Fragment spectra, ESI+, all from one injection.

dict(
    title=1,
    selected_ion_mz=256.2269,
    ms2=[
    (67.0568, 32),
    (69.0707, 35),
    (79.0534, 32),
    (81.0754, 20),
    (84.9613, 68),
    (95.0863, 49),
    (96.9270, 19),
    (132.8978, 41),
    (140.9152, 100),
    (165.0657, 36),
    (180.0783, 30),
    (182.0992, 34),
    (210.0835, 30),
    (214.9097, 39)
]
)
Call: Ion formula probably C15H30NO2+. A better scan would help confirm this. Much of the strong signal is not assigned to this ion. Observed at 26.4 min.

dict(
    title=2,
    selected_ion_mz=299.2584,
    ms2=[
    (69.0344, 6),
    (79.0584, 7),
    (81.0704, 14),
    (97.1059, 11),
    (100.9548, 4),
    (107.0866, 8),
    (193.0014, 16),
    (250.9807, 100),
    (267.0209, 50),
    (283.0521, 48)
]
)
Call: Small ions: 81.0704 C6H9+, 69.0344 C4H5O+. Formula: undetermined. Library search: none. Observed at 26.5 min.

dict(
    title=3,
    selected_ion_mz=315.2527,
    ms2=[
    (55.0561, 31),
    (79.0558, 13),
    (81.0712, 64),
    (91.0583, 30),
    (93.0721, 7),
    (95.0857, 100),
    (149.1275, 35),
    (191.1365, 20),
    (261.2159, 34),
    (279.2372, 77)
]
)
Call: The ion is C18H35O4+. Observed at 26.3 min.

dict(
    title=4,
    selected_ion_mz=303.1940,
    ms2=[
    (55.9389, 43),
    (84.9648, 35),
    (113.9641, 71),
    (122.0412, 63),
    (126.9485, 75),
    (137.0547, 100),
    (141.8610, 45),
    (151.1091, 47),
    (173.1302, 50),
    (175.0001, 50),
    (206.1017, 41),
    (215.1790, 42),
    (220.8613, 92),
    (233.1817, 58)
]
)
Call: Formula: undetermined. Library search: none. Observed at 26.3 min.

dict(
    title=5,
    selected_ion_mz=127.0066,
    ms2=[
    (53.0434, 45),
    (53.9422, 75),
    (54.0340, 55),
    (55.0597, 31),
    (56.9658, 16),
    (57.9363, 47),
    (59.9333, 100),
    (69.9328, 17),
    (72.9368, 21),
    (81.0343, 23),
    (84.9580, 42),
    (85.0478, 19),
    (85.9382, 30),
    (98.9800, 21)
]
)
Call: Formula: undetermined. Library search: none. Observed at 26.5 min.

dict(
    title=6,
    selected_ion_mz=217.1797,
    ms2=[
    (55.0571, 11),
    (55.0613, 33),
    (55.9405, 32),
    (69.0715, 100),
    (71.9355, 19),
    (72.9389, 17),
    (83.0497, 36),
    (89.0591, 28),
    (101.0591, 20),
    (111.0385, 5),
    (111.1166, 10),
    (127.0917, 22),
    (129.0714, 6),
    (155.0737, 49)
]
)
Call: Ion formula probably C12H25O3+. Much of the strong signal is not assigned to this ion. Observed at 26.4 min.

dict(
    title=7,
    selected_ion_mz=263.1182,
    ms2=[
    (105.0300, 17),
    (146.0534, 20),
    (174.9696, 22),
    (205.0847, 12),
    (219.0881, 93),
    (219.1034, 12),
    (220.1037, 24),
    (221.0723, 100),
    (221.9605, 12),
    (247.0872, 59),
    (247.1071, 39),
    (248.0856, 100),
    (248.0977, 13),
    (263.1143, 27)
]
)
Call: Ion C17H15N2O+, likely [M+H]+ of C17H14N2O; structure open. Much of the strong signal is not assigned to this ion. Observed at 26.5 min.

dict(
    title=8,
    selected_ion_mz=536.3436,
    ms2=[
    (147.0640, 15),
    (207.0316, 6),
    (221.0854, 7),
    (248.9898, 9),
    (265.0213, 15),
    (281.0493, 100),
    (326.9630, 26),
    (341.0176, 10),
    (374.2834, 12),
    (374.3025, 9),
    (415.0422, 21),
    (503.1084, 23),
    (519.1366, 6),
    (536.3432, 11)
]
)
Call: Likely siloxane background ion. Estimated probability 0.95. Observed at 26.1 min.

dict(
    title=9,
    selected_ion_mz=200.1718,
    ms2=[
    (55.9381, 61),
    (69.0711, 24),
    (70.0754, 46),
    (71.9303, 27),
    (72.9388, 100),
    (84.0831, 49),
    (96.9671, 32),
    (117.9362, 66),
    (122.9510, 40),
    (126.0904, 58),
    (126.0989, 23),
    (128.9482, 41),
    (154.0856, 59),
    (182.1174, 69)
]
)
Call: Formula: undetermined. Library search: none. Observed at 26.5 min.

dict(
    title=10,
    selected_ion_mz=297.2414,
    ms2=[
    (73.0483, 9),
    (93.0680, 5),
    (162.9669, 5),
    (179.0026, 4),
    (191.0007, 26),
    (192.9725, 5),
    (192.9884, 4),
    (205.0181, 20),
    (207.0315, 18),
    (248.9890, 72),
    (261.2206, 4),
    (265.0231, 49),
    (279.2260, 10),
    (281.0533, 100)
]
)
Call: Likely siloxane background ion. Estimated probability 0.95. Observed at 26.1 min.

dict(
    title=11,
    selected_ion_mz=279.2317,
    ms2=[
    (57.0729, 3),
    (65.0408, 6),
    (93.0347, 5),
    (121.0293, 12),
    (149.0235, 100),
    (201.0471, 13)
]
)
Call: Ion formula probably C18H31O2+. This spectrum alone may not be enough to confirm it. Much of the strong signal is not assigned to this ion. Observed at 26.1 min.

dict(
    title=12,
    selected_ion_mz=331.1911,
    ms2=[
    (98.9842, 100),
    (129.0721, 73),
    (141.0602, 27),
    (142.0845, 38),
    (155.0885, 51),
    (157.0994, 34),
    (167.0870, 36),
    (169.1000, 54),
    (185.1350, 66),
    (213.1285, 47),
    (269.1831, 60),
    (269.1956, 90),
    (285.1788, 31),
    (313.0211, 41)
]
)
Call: Ion formula probably C20H27O4+. This ion alone may not settle the call. Much of the strong signal is not assigned to this ion. Observed at 26.4 min.

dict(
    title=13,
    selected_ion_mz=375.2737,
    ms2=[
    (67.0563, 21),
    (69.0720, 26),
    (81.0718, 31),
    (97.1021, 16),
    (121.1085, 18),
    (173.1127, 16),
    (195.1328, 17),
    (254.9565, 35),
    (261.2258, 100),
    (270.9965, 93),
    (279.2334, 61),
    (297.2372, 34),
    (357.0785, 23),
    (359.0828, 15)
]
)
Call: Small ions: 97.1021 C7H13+. Formula: undetermined. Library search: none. Observed at 26.3 min.

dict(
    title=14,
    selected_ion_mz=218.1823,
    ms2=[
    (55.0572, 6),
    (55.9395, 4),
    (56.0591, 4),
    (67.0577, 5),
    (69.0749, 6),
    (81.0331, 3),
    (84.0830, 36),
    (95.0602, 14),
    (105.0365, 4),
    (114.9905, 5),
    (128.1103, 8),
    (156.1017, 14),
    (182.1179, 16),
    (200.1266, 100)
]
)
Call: Ion formula probably C12H25O3+. The selected precursor is its M+1 isotope peak. Observed at 26.5 min.

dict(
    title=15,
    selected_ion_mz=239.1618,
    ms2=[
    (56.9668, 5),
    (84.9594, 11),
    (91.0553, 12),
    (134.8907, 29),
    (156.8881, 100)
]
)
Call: Ion formula probably C12H24NaO3+. This ion alone may not settle the call. Much of the strong signal is not assigned to this ion. Observed at 26.5 min.

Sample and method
Source given for the study: vinegar
Instrument: Agilent 5977B,  TripleTOF5600
Material: commercial vinegar
Study: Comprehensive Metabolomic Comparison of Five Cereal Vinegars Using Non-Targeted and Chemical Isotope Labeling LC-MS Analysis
